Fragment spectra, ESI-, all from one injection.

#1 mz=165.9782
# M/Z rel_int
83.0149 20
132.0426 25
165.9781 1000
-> Likely inorganic or metal-containing ion. This scan alone may not settle the call. Observed at 333 s. Collision energy 21.5.

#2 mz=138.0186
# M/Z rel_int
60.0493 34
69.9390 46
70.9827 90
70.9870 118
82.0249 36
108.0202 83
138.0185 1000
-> Likely inorganic or metal-containing ion. This scan alone may not settle the call. Observed at 334 s. Collision energy 21.5.

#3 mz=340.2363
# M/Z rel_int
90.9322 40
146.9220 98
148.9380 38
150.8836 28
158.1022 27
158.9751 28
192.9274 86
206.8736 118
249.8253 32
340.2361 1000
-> Best ion formula, uncertain: C23H31O2-. The selected precursor is its M+1 isotope peak. The spectrum may be mixed. Observed at 334 s. Collision energy 21.5.

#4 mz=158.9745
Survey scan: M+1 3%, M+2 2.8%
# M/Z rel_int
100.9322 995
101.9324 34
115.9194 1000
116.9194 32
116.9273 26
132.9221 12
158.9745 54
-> Likely inorganic or metal-containing ion. Observed at 334 s. Collision energy 21.5.

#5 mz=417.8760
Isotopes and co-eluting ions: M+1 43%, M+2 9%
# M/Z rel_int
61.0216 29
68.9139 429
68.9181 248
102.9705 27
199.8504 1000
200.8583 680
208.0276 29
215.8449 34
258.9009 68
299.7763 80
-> Likely inorganic or metal-containing ion. Observed at 335 s. Collision energy 21.5.

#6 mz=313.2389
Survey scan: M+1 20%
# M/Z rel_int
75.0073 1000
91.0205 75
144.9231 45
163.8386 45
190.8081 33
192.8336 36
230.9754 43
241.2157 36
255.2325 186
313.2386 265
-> Ion C18H33O4-, likely [M-H]- of C18H34O4; structure open. Observed at 335 s. Collision energy 21.5.

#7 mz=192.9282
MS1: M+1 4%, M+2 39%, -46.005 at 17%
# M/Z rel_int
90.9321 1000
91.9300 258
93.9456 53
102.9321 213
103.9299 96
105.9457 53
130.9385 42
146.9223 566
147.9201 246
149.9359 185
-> Likely inorganic or metal-containing ion. Observed at 336 s. Collision energy 21.5.

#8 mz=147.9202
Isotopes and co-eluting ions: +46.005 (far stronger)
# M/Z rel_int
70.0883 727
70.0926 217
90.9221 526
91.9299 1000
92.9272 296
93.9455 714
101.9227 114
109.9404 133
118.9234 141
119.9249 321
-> Likely inorganic or metal-containing ion. Observed at 336 s. Collision energy 21.5.

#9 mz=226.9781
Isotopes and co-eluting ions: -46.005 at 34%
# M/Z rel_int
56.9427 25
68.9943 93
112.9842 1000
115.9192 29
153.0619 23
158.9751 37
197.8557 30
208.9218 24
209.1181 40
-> Likely inorganic or metal-containing ion. This scan alone may not settle the call. Observed at 337 s. Collision energy 21.5.

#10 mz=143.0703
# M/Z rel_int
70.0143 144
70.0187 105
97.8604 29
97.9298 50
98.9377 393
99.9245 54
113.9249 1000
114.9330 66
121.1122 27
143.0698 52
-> Likely inorganic or metal-containing ion. The spectrum may be mixed. Observed at 337 s. Collision energy 21.5.

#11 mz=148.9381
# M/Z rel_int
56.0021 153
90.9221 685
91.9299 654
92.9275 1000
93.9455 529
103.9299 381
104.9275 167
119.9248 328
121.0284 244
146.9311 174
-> Likely inorganic or metal-containing ion. The spectrum may be mixed. Observed at 337 s. Collision energy 21.5.

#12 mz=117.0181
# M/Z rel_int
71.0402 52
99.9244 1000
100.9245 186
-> Likely inorganic or metal-containing ion. The spectrum may be mixed. Observed at 337 s. Collision energy 21.5.

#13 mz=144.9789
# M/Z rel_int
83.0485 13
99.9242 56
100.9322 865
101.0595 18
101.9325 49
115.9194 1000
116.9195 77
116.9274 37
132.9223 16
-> Likely inorganic or metal-containing ion. The spectrum may be mixed. Observed at 338 s. Collision energy 21.5.

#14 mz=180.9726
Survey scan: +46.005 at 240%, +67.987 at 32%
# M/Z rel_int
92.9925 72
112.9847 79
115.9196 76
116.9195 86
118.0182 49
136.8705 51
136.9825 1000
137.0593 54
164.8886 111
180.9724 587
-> Likely inorganic or metal-containing ion. Observed at 338 s. Collision energy 21.5.

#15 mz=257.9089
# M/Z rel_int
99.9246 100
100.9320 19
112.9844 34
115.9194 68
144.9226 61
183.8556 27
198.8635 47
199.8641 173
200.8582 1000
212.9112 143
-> Likely inorganic or metal-containing ion. Observed at 339 s. Collision energy 21.5.

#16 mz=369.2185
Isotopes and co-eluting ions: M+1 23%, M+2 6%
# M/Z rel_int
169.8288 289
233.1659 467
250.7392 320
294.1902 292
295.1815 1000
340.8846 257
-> Best ion formula, uncertain: C22H29N2O3-. This scan alone may not settle the call. Observed at 339 s. Collision energy 21.5.
Annotated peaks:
- 233.1659 C14H21N2O-
- 295.1815 C19H23N2O-

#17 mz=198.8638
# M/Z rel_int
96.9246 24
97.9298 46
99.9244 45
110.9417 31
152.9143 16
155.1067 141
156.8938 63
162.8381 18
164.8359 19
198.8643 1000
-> Likely inorganic or metal-containing ion. Observed at 340 s. Collision energy 21.5.

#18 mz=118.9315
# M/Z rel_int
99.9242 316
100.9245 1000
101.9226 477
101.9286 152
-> Likely inorganic or metal-containing ion. The spectrum may be mixed. Observed at 340 s. Collision energy 21.5.

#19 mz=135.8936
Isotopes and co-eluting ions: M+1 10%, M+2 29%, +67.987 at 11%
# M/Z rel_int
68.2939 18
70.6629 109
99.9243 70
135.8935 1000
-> Likely inorganic or metal-containing ion. This scan alone may not settle the call. Observed at 341 s. Collision energy 21.5.

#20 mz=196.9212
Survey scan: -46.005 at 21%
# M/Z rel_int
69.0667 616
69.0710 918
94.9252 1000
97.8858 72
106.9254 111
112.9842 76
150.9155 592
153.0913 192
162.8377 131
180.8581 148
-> Likely inorganic or metal-containing ion. This scan alone may not settle the call. Observed at 342 s. Collision energy 21.5.

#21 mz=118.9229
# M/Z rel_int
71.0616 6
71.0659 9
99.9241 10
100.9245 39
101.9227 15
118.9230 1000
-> Likely inorganic or metal-containing ion. Observed at 343 s. Collision energy 21.5.

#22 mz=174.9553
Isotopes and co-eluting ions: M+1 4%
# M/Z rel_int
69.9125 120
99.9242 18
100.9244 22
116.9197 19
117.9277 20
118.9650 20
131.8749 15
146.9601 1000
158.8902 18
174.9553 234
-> Likely inorganic or metal-containing ion. Observed at 343 s. Collision energy 21.5.

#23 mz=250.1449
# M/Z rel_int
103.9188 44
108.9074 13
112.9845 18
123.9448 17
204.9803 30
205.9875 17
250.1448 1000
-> Likely inorganic or metal-containing ion. Observed at 343 s. Collision energy 21.5.

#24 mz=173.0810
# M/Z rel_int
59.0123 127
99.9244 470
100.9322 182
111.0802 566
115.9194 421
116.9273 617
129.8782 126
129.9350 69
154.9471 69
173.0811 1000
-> Likely inorganic or metal-containing ion. Observed at 343 s. Collision energy 21.5.

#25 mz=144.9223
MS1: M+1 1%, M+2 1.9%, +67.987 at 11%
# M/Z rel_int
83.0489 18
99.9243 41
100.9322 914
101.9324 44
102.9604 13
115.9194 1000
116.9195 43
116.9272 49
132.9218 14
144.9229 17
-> Likely inorganic or metal-containing ion. Observed at 344 s. Collision energy 21.5.

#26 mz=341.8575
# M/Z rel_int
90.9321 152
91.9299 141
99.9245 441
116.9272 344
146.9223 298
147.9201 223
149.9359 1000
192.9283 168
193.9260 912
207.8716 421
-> Likely inorganic or metal-containing ion. Observed at 345 s. Collision energy 21.5.

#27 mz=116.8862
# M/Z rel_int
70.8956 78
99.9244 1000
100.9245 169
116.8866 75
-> Likely inorganic or metal-containing ion. This scan alone may not settle the call. The spectrum may be mixed. Observed at 345 s. Collision energy 21.5.

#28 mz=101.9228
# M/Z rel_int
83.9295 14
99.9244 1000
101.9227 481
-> Likely inorganic or metal-containing ion. This scan alone may not settle the call. The spectrum may be mixed. Observed at 346 s. Collision energy 21.5.

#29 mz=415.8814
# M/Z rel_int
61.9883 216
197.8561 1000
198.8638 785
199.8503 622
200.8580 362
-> Likely inorganic or metal-containing ion. Observed at 346 s. Collision energy 21.5.

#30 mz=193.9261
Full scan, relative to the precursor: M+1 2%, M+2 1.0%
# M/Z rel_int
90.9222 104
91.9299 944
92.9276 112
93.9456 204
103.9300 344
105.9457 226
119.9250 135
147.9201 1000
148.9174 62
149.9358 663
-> Likely inorganic or metal-containing ion. Observed at 347 s. Collision energy 21.5.

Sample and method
Source: Solanum lycopersicum
MS platform: Thermo Q Exactive Plus Orbitrap
Preparation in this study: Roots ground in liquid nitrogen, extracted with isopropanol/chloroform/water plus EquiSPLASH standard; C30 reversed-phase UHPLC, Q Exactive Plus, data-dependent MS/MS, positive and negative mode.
This injection: extract: isopropanol/chloroform/methanol lipid extraction; material: roots; strain: Moneymaker; treatment: control (no waterlogging); method: C30 reversed phase, negative mode
Title: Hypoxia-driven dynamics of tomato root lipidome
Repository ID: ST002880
